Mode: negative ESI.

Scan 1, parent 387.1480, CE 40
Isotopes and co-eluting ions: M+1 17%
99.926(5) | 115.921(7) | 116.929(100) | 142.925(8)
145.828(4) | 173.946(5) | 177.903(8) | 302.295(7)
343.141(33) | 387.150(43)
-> Probably not a sample metabolite as such: iron adduct ion, FeC17H31O6-. It comes off at 14.3 min.

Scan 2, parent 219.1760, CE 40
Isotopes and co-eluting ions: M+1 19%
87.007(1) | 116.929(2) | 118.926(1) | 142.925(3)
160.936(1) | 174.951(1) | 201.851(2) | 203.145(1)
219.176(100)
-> The ion is C15H23O-. It comes off at 14.3 min.

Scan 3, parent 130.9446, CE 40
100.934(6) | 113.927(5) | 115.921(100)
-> Likely inorganic or metal-containing ion. It comes off at 14.4 min.

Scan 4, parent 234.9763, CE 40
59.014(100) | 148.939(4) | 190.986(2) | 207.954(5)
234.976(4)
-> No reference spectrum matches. Formula candidates: C6H4ClN2O6- 0.09. It comes off at 14.4 min.

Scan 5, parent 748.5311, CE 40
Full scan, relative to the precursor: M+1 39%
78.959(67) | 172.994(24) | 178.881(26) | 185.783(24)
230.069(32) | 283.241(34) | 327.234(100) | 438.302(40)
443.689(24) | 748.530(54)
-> Likely the lipid PE O-38:6 (C43H76NO7P, [M-H]-). It comes off at 14.4 min.

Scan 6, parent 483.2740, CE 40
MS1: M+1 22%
78.960(10) O3P- | 115.094(6) | 152.996(26) C3H6O5P- | 238.967(7)
255.234(100) C16H31O2- | 302.272(11) | 302.308(12) | 398.411(6)
463.187(7) | 483.274(35) C22H44O9P- (precursor)
-> A weak lead: LPG 16:0, C22H45O9P, [M-H]-. This scan alone may not settle the call. It comes off at 14.4 min.

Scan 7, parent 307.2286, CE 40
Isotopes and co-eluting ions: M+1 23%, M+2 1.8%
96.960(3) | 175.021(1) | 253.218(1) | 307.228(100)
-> Best ion formula, uncertain: C19H31O3-. Another ion of the same compound would help confirm this. It comes off at 14.5 min.

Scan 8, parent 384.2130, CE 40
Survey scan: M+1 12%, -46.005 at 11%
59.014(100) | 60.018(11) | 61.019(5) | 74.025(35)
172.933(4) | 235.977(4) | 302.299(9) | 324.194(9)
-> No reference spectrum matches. No formula scored well. It comes off at 14.3 min.

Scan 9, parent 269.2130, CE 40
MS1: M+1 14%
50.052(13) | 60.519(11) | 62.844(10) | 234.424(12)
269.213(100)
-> Best ion formula, uncertain: C16H29O3-. This scan alone may not settle the call. It comes off at 14.4 min.

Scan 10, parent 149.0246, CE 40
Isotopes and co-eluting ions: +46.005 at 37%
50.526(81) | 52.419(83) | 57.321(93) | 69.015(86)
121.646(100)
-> Best ion formula, uncertain: C8H5O3-. This scan alone may not settle the call. Much of the strong signal is not assigned to this ion. It comes off at 14.4 min.

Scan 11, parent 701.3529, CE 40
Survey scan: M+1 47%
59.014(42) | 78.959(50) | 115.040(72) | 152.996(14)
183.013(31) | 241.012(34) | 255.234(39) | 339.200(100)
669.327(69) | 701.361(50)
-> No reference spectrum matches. No formula scored well. Losses from the precursor: CH4O to 669.327. It comes off at 14.5 min.

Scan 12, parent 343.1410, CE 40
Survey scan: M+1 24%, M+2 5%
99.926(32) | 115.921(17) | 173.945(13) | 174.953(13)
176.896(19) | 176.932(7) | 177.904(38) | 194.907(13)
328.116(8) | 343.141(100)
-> Likely metal adduct ion. It comes off at 14.4 min.

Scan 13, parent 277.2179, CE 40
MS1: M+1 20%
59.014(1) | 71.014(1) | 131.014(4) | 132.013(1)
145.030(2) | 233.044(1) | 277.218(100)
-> Best ion formula, uncertain: C18H29O2-. It comes off at 14.3 min.

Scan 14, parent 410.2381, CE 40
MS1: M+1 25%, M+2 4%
79.958(38) | 80.965(8) HO3S- | 100.041(1) | 106.981(11) C2H3O3S-
124.008(9) C2H6NO3S- | 149.987(1) | 178.019(1) | 220.065(1)
312.129(1) | 410.238(100) C22H36NO4S- (precursor)
-> A weak lead: FA 20:4 amide of taurine, C22H37NO4S, [M-H]-. It comes off at 14.3 min.

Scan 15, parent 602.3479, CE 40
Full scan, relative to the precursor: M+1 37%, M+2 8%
59.014(27) C2H3O2- | 78.959(13) O3P- | 181.036(6) | 242.081(10) C7H17NO6P-
258.899(6) | 302.300(23) | 303.233(100) C20H31O2- | 366.165(7)
513.488(6) | 528.314(53)
-> Likely the lipid LPC 20:4 (C28H50NO7P, [M+CH3COO]-). It comes off at 14.4 min.

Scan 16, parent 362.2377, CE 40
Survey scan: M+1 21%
79.958(24) | 80.966(6) HO3S- | 106.981(10) C2H3O3S- | 124.008(4) C2H6NO3S-
131.849(1) | 296.263(1) | 302.275(1) | 302.309(1)
362.238(100) C18H36NO4S- (precursor)
-> Likely Tau-C16:0, CCCCCCCCCCCCCCCC(=O)NCCS(=O)(=O)O or a close isomer (C18H37NO4S, [M-H]-). Class: Fatty Acyls. It comes off at 14.5 min.
Chance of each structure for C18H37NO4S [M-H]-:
Tau-C16:0, CCCCCCCCCCCCCCCC(=O)NCCS(=O)(=O)O (0.81)
something else (0.19)

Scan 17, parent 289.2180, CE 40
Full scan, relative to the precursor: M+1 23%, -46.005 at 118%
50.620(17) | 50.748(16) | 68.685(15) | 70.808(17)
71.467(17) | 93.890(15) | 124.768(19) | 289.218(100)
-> Best ion formula, uncertain: C19H29O2-. This scan alone may not settle the call. It comes off at 14.4 min.

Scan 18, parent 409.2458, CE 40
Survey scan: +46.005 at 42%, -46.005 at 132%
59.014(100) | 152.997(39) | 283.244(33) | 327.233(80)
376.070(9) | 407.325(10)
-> Best ion formula, uncertain: C19H37O9-. This scan alone may not settle the call. Much of the strong signal is not assigned to this ion. It comes off at 14.5 min.

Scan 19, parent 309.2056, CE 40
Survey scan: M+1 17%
59.014(19) C2H3O2- | 61.894(2) | 177.016(3) | 226.239(2)
227.202(100) C14H27O2- (C2H3NaO2 lost) | 231.799(3) | 291.025(3) | 302.276(4)
302.309(3) | 309.207(18) C16H30NaO4- (precursor)
-> Ion C16H30NaO4-, likely [M-H+HCOONa]- of C15H30O2; structure open. Another ion of the same compound would help confirm this. It comes off at 14.3 min.

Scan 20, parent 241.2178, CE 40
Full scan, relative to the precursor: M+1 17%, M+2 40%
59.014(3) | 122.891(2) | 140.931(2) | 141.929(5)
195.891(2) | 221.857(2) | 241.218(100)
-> Ion C15H29O2-, likely [M-H]- of C15H30O2; structure open. It comes off at 14.4 min.

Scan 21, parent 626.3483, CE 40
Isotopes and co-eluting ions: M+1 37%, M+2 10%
59.014(32) C2H3O2- | 78.959(22) O3P- | 283.244(27) C21H31- | 302.309(8)
327.234(100) C22H31O2- | 363.150(18) | 364.150(25) | 381.159(46)
382.161(74) | 552.310(63) C29H47NO7P- (C3H6O2 lost)
-> A weak lead: LPC 22:6, C30H50NO7P, [M+CH3COO]-. It comes off at 14.4 min.

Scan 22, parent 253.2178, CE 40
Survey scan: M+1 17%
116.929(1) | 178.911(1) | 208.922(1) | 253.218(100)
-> Best ion formula, uncertain: C16H29O2-. This scan alone may not settle the call. It comes off at 14.4 min.

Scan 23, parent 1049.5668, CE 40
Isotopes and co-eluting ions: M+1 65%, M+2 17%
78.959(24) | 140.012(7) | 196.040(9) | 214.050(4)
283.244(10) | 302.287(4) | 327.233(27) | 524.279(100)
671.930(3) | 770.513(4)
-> Best ion formula, uncertain: C54H87N2O14P2-. Much of the strong signal is not assigned to this ion. It comes off at 14.5 min.

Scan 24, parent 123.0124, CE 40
60.975(30) CHOS- (C2H6O2 lost) | 76.970(18) CHO2S- (C2H6O lost) | 90.986(26) C2H3O2S- (CH4O lost) | 94.981(16) CH3O3S- (C2H4 lost)
107.008(4) | 108.997(100) C2H5O3S- (CH2 lost) | 123.012(12) C3H7O3S- (precursor)
-> Best ion formula, uncertain: C3H7O3S-. It comes off at 14.4 min.

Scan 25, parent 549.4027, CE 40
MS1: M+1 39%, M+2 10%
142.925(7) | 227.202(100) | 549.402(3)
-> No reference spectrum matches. Formula candidates: C29H57O9- 0.76. It comes off at 14.3 min.

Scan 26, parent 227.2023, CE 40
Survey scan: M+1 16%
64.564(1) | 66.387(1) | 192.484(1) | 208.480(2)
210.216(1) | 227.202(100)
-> Best ion formula, uncertain: C14H27O2-. This scan alone may not settle the call. It comes off at 14.4 min.

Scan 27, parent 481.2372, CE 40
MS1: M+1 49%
78.959(60) O3P- | 96.970(5) H2O4P- | 152.996(100) C3H6O5P- | 171.007(3)
481.238(6) C25H38O7P- (precursor)
-> Ion C25H38O7P-, likely [M-H]- of C25H39O7P; structure open. Class: Glycerophospholipids. It comes off at 14.3 min.

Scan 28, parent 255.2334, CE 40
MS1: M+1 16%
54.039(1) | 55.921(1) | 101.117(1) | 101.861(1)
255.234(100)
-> Best ion formula, uncertain: C16H31O2-. Possibly formed in the source. It comes off at 14.3 min.

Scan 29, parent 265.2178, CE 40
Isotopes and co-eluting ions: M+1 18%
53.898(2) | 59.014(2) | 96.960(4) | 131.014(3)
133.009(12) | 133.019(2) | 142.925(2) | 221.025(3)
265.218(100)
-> Best ion formula, uncertain: C17H29O2-. Possibly formed in the source. It comes off at 14.4 min.

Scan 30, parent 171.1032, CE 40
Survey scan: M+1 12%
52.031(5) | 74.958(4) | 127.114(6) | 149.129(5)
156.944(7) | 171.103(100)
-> Best ion formula, uncertain: C9H15O3-. It comes off at 14.4 min.

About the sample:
Species: Mus musculus
Instrument: Thermo Q Exactive HF hybrid Orbitrap
Study design: Metabolomics of the anterior cingulate cortex of two autism mouse models (Shank3b knockout and FMR1 knockout) compared with their wild-type controls. The design has four mice per genotype plus pooled QC runs.
Strain: C57 (wild-type control for Shank3b)
Material: anterior cingulate cortex
Genotype: wild type
This injection: chromatography: Reversed phase; Thermo Hypersil GOLD aQ (100 x 2.1mm,1.9um); treatment: WT
Project: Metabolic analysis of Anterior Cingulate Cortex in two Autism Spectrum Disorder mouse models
